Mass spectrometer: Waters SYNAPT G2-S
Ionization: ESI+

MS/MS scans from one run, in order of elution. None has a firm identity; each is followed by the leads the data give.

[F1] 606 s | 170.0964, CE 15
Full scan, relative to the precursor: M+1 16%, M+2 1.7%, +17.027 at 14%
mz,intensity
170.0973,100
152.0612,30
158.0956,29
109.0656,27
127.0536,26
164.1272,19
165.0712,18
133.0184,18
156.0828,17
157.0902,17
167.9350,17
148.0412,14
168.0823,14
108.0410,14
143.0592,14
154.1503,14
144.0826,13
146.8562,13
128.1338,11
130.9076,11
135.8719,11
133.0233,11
Best ion formula, uncertain: C12H12N+. Much of the strong signal is not assigned to this ion.

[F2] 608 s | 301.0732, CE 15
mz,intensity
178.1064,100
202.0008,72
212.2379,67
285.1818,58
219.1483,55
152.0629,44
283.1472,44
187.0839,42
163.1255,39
Best ion formula, uncertain: C18H15NaOP+. Another ion of the same compound would help confirm this. Much of the strong signal is not assigned to this ion. The spectrum may be mixed.

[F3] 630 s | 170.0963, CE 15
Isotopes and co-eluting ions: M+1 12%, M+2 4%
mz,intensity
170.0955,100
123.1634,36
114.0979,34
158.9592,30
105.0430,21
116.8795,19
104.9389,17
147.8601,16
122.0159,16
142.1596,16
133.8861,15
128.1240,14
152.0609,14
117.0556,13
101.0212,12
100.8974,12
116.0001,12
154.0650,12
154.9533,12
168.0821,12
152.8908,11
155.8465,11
Best ion formula, uncertain: C12H12N+. A better scan would help confirm this. Much of the strong signal is not assigned to this ion.

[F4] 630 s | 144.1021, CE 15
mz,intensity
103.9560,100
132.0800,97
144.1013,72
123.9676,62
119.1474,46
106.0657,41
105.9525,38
The ion is C7H14NO2+. Much of the strong signal is not assigned to this ion. The spectrum may be mixed.

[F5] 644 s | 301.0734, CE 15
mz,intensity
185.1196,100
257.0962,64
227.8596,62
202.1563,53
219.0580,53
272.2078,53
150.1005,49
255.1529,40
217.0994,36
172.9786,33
The ion is C18H15NaOP+. Another ion of the same compound would help confirm this. Much of the strong signal is not assigned to this ion. The spectrum may be mixed.

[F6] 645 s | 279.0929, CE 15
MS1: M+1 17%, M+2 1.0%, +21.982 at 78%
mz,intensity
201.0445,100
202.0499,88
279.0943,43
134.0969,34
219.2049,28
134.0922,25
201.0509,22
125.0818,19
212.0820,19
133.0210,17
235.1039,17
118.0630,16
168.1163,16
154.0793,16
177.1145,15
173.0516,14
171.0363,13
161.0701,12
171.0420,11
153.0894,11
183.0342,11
The ion is C18H16OP+. Much of the strong signal is not assigned to this ion.

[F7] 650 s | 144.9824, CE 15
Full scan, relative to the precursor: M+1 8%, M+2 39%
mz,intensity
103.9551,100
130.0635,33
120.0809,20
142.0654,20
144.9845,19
Best ion formula, uncertain: C5H2N2NaS+. A better scan would help confirm this. Much of the strong signal is not assigned to this ion.

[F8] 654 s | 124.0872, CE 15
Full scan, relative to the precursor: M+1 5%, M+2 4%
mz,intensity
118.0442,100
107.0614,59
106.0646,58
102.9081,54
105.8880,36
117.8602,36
The ion is C6H10N3+. A better scan would help confirm this. Much of the strong signal is not assigned to this ion.

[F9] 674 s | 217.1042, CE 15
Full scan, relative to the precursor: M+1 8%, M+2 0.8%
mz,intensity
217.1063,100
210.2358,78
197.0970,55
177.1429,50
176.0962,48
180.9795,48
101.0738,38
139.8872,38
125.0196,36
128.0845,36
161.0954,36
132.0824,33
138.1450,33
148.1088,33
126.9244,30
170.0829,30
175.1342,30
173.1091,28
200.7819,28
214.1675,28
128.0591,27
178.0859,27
Mass differences fit HF to 197.0970.

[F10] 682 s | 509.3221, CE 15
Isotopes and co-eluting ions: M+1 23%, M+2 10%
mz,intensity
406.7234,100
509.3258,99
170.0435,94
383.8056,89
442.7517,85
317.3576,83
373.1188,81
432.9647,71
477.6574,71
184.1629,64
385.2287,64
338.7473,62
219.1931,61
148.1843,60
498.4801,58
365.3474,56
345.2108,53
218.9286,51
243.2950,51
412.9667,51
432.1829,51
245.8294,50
Best ion formula, uncertain: C27H50KO6+. Another ion of the same compound would help confirm this. Much of the strong signal is not assigned to this ion.

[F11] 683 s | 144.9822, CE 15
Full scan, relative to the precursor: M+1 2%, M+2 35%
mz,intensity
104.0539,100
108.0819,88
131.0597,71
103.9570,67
Best ion formula, uncertain: C5H2N2NaS+. A better scan would help confirm this.

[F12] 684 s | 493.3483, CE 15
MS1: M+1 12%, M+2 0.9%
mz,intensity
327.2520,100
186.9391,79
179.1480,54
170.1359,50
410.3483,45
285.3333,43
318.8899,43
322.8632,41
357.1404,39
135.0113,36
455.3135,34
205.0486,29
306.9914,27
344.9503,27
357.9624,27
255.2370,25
Best ion formula, uncertain: C27H50NaO6+. A better scan would help confirm this. Much of the strong signal is not assigned to this ion.

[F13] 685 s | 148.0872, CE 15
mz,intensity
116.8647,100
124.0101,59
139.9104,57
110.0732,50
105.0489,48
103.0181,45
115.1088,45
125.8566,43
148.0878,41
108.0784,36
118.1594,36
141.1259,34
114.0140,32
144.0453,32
Best ion formula, uncertain: C8H10N3+. Another ion of the same compound would help confirm this. Much of the strong signal is not assigned to this ion. The spectrum may be mixed.

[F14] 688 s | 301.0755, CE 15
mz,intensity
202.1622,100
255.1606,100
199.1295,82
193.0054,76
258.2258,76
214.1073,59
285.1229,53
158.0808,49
The ion is C18H15NaOP+. Another ion of the same compound would help confirm this. Much of the strong signal is not assigned to this ion. The spectrum may be mixed.

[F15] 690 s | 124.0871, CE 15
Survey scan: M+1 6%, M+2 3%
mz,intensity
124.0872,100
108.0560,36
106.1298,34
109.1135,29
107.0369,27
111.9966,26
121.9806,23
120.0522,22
Best ion formula, uncertain: C6H10N3+.

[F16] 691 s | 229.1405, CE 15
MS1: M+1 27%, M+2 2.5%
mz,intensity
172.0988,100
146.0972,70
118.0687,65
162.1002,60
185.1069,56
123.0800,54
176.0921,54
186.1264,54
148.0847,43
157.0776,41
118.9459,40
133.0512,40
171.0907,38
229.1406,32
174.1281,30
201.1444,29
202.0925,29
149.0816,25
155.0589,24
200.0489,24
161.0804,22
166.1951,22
Unknown.

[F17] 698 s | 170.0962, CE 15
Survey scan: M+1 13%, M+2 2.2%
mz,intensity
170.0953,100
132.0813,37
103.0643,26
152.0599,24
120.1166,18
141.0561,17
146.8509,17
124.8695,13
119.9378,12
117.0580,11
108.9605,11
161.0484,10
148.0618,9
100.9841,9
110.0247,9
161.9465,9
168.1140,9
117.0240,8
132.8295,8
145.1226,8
Best ion formula, uncertain: C12H12N+. A better scan would help confirm this.

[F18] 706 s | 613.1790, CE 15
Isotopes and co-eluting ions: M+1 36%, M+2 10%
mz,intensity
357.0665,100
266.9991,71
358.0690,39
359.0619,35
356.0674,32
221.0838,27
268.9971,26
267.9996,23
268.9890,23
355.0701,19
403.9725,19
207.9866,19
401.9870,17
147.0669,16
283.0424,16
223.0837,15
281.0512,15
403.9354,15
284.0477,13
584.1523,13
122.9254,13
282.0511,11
Candidate ion formulas, none certain: C19H34N4NaO17+ 0.09.

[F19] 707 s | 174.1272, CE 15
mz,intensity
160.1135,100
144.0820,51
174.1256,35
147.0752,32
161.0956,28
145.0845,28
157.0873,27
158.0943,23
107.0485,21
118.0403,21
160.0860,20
Small ions: 144.0820 C10H10N+. The spectrum may be mixed.

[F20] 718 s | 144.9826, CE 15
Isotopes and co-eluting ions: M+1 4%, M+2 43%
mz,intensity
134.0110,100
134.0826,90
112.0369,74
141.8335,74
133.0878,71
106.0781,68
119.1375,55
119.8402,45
Best ion formula, uncertain: C5H2N2NaS+. A better scan would help confirm this. Much of the strong signal is not assigned to this ion.

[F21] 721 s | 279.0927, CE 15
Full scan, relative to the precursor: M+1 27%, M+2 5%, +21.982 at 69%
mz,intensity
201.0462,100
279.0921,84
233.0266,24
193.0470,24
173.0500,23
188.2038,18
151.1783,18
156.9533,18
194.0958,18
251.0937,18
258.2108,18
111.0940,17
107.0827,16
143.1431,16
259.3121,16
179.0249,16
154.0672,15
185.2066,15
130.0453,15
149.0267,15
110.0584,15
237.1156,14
The ion is C18H16OP+. A better scan would help confirm this. Much of the strong signal is not assigned to this ion.

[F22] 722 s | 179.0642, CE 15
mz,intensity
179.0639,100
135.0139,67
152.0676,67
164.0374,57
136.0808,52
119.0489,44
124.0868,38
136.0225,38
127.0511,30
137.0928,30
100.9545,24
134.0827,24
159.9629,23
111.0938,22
The ion is C9H11N2S+. A better scan would help confirm this. Much of the strong signal is not assigned to this ion. The spectrum may be mixed.
